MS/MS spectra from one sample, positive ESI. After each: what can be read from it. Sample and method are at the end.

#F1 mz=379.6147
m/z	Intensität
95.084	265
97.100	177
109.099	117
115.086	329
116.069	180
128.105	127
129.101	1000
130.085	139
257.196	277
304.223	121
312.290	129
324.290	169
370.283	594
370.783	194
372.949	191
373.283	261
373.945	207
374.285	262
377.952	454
Low-mass fragments fit 116.069 C5H10NO2+, 115.086 C5H11N2O+, 97.100 C7H13+. Retention time: 6.5 min.

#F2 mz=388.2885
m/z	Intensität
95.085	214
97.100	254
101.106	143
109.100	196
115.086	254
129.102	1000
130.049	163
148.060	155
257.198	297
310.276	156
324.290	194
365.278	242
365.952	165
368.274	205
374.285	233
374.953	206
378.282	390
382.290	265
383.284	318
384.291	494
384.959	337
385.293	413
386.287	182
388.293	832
Low-mass fragments fit 115.086 C5H11N2O+, 101.106 C5H13N2+, 97.100 C7H13+. Retention time: 6.5 min.

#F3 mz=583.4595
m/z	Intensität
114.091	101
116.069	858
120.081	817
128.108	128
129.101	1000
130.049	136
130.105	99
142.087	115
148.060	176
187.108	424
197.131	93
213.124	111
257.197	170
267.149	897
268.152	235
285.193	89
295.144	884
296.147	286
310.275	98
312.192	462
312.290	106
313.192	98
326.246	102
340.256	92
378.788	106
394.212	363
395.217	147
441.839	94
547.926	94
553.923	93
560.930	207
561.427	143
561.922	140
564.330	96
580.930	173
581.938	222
Low-mass fragments fit 128.108 C7H14NO+, 116.069 C5H10NO2+. Retention time: 6.5 min.

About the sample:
Source: Photorhabdus or Xenorhabdus
Mass spectrometer: impact
Preparation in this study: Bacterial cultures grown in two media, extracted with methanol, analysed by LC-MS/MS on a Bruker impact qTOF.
Material: bacterial culture extract
Method: Bruker impact qTOF LC-MS/MS
Extract: methanol
Data set: PhotoXeno Thai screen
